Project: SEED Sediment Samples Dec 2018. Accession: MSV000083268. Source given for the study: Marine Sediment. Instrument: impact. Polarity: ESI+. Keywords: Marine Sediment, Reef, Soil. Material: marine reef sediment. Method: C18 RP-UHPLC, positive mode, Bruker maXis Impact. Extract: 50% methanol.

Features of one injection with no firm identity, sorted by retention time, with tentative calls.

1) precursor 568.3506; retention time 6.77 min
568.3504 = 1000 [C30H50NO9+ (precursor)]
307.2620 = 79 [C20H35O2+]
308.2661 = 28
133.0854 = 27 [C6H13O3+]
89.0591 = 22 [C4H9O2+]
309.2714 = 11
566.3395 = 10
502.3155 = 10 [C29H44NO6+ loss of CH6O3]
511.2934 = 9
565.3387 = 8
158.9600 = 8
177.1098 = 7
95.0834 = 7
565.8451 = 7
109.1026 = 6
263.2390 = 5
151.1489 = 5 [C11H19+]
Ion formula probably C30H50NO9+. This spectrum alone may not be enough to confirm it. Estimated probability 0.54.

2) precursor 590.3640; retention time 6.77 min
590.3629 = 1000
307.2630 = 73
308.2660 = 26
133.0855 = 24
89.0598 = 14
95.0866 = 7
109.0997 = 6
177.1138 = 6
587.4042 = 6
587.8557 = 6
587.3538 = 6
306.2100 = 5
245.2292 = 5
Fragments with one fitting formula: 133.0855 C6H13O3+, 89.0598 C4H9O2+. Often a marker: 133.0855 (polyethylene glycol unit), 89.0598 (polyethylene glycol unit); isomers are possible. No confident formula. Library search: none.

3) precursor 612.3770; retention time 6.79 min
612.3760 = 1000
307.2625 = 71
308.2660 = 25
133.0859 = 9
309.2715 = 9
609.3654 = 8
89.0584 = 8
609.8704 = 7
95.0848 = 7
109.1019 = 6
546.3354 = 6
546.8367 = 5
Fragments with one fitting formula: 133.0859 C6H13O3+, 95.0848 C7H11+. No confident formula. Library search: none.

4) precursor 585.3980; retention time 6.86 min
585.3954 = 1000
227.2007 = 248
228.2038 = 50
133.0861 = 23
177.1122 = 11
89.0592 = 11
Fragments with one fitting formula: 133.0861 C6H13O3+. Ranked ion formulas (unconfirmed): C32H57O9+ (79% of fragment height). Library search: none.

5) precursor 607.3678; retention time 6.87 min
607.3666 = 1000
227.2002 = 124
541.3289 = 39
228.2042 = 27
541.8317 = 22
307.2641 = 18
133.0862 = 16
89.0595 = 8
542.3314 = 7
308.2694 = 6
Fragments with one fitting formula: 133.0862 C6H13O3+, 89.0595 C4H9O2+. No confident formula. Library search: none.

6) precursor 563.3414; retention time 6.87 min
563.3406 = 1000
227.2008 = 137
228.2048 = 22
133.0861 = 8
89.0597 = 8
Fragments with one fitting formula: 133.0861 C6H13O3+, 89.0597 C4H9O2+. No confident formula. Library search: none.

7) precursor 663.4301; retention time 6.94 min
663.4310 = 1000 [C32H64NaO12+ (precursor)]
463.2520 = 8 [C20H40NaO10+]
227.2003 = 6 [C14H27O2+]
[M+Na]+ of C32H64O12; a weak lead is CCCCCCCCCCCC(=O)OCCOCCOCCOCCOCCOCCOCCOCCOCCOCCO or something close to it. This scan alone may not settle the call. Estimated probability 0.57.
Possible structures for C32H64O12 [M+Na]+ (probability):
CCCCCCCCCCCC(=O)OCCOCCOCCOCCOCCOCCOCCOCCOCCOCCO, p=0.57
something else, p=0.43

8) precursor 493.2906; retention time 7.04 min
251.0659 = 1000 [C7H17NaO6P+]
493.2896 = 241 [C22H47NaO8P+ (precursor)]
171.1001 = 240
363.1914 = 221 [C15H33NaO6P+ loss of C7H14O2]
381.1646 = 123 [C14H31NaO8P+ loss of C8H16]
120.9662 = 100
252.0689 = 90
364.1941 = 49
153.0878 = 43 [C7H14NaO2+]
Ion C22H47NaO8P+, likely [M+Na]+ of C22H47O8P; structure open. Estimated probability 0.82.

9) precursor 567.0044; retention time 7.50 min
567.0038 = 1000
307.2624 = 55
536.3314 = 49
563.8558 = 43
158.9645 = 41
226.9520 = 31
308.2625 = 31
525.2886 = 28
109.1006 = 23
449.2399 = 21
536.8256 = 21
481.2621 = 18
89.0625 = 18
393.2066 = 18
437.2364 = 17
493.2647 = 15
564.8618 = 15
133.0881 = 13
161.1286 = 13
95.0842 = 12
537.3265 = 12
Fragments with one fitting formula: 161.1286 C7H17N2O2+, 109.1006 C8H13+. No confident formula. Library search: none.

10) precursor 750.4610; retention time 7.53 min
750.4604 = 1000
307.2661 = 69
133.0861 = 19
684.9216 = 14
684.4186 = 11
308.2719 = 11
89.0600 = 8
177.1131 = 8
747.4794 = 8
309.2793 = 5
Fragments with one fitting formula: 133.0861 C6H13O3+, 89.0600 C4H9O2+. Often a marker: 133.0861 (polyethylene glycol unit); isomers are possible. No confident formula. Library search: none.

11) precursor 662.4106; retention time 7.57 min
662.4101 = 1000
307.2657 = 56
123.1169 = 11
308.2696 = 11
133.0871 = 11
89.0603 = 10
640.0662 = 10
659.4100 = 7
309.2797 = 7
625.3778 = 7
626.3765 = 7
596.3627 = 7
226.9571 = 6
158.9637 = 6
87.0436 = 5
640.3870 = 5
Fragments with one fitting formula: 123.1169 C9H15+, 87.0436 C4H7O2+. No confident formula. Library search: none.

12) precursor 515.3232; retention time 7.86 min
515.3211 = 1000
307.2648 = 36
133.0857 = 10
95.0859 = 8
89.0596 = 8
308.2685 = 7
Fragments with one fitting formula: 133.0857 C6H13O3+, 95.0859 C7H11+, 89.0596 C4H9O2+. Often a marker: 133.0857 (polyethylene glycol unit), 89.0596 (polyethylene glycol unit); isomers are possible. No confident formula. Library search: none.

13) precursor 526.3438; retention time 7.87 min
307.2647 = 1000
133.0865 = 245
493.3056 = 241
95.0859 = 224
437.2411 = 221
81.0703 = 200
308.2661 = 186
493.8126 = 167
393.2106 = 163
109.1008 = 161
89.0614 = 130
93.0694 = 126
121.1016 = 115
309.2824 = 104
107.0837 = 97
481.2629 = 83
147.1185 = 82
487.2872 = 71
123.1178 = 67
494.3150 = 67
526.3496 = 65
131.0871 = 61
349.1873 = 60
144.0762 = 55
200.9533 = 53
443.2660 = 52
Fragments with one fitting formula: 144.0762 C5H10N3O2+, 121.1016 C9H13+, 109.1008 C8H13+, 95.0859 C7H11+, 93.0694 C7H9+, 81.0703 C6H9+. No confident formula. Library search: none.

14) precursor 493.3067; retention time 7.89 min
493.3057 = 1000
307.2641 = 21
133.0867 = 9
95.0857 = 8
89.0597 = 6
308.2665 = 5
Ion formula probably C30H41N2O4+. This scan alone may not settle the call.

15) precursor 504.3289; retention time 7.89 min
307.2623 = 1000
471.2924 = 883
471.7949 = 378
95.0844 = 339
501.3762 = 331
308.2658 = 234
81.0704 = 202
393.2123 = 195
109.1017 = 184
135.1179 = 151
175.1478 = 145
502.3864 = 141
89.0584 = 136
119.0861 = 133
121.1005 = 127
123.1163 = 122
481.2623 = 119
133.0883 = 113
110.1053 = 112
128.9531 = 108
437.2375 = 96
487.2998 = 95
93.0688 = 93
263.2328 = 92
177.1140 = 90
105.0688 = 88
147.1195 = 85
Fragments with one fitting formula: 123.1163 C9H15+, 121.1005 C9H13+. No confident formula. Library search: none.

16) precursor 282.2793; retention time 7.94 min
97.1011 = 1000 [C7H13+ loss of C11H23NO]
83.0857 = 974 [C6H11+ loss of C12H25NO]
135.1165 = 843 [C10H15+ loss of C8H21NO]
95.0853 = 813 [C7H11+ loss of C11H25NO]
121.1011 = 662 [C9H13+ loss of C9H23NO]
97.0639 = 605 [C6H9O+ loss of C12H27N]
100.0759 = 596 [C5H10NO+ loss of C13H26]
69.0699 = 577 [C5H9+]
282.2786 = 533 [C18H36NO+ (precursor)]
240.2686 = 511 [C16H34N+ loss of C2H2O]
109.1008 = 494 [C8H13+ loss of C10H23NO]
111.0796 = 479 [C7H11O+ loss of C11H25N]
107.0850 = 466 [C8H11+ loss of C10H25NO]
114.0911 = 453 [C6H12NO+ loss of C12H24]
81.0702 = 445 [C6H9+]
149.1316 = 432 [C11H17+ loss of C7H19NO]
93.0699 = 384 [C7H9+ loss of C11H27NO]
111.1169 = 369 [C8H15+ loss of C10H21NO]
247.2418 = 363 [C18H31+ loss of H2O + NH3]
125.0960 = 319 [C8H13O+ loss of C10H23N]
86.0600 = 281 [C4H8NO+ loss of C14H28]
142.1223 = 268 [C8H16NO+ loss of C10H20]
79.0546 = 249 [C6H7+]
163.1470 = 233
128.1072 = 232 [C7H14NO+ loss of C11H22]
265.2536 = 229
139.1117 = 222 [C9H15O+ loss of C9H21N]
71.0856 = 199 [C5H11+]
153.1278 = 177 [C10H17O+ loss of C8H19N]
177.1638 = 169
191.1780 = 151
123.1161 = 139 [C9H15+ loss of C9H21NO]
156.1367 = 138
100.1128 = 121 [C6H14N+ loss of C12H22O]
83.0490 = 120 [C5H7O+ loss of C13H29N]
264.2719 = 120
A weak lead: FA 18:1 amide, C18H35NO, [M+H]+. Estimated probability 0.51.
